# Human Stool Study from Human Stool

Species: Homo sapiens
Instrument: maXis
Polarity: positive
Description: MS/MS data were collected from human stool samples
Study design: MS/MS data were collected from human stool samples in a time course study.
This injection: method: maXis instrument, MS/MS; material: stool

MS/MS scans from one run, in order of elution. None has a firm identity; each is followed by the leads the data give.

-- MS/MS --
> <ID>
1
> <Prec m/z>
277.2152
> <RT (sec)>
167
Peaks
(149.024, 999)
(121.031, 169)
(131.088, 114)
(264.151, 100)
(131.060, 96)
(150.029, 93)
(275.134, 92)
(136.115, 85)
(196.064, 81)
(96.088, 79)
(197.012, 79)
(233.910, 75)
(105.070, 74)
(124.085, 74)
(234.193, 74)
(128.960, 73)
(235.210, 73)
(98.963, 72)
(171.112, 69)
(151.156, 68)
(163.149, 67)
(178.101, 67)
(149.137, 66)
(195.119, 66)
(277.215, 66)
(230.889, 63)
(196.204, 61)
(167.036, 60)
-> Best ion formula, uncertain: C18H29O2+. Much of the strong signal is not assigned to this ion.

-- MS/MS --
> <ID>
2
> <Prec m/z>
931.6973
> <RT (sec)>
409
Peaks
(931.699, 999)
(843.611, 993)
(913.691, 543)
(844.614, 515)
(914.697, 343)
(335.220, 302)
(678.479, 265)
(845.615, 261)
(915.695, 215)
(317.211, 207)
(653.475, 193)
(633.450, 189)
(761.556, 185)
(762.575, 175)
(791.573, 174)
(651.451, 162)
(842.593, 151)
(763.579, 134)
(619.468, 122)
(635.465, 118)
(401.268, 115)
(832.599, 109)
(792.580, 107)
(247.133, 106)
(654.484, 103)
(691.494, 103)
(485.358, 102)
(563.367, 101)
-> Best ion formula, uncertain: C57H96NaO8+.
Peaks: 931.699 = C57H96NaO8+ precursor | 913.691 = C57H94NaO7+ (H2O lost) | 843.611 = C52H84NaO7+ (C5H12O lost)

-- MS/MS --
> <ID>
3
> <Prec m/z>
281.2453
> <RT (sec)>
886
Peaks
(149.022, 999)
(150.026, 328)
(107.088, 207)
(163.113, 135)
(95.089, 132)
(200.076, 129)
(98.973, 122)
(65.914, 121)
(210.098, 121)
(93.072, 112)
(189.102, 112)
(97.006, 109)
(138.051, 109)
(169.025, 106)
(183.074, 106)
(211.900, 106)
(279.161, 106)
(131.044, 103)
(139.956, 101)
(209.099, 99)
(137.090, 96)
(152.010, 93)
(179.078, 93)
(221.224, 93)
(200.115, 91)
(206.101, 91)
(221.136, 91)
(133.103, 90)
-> No confident match or formula.

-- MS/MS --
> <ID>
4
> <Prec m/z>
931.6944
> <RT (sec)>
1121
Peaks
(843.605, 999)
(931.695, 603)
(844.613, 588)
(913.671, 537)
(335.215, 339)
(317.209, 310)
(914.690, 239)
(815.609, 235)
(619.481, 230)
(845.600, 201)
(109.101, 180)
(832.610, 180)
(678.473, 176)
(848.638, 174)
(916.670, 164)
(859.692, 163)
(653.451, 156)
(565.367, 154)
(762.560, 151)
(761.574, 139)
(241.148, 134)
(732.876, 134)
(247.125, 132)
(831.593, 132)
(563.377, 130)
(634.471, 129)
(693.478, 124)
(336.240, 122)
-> Best ion formula, uncertain: C57H96NaO8+.
Peaks: 931.695 = C57H96NaO8+ precursor | 845.600 = C51H82NaO8+ (C6H14 lost) | 843.605 = C52H84NaO7+ (C5H12O lost) | 815.609 = C51H84NaO6+ (C6H12O2 lost) | 109.101 = C8H13+
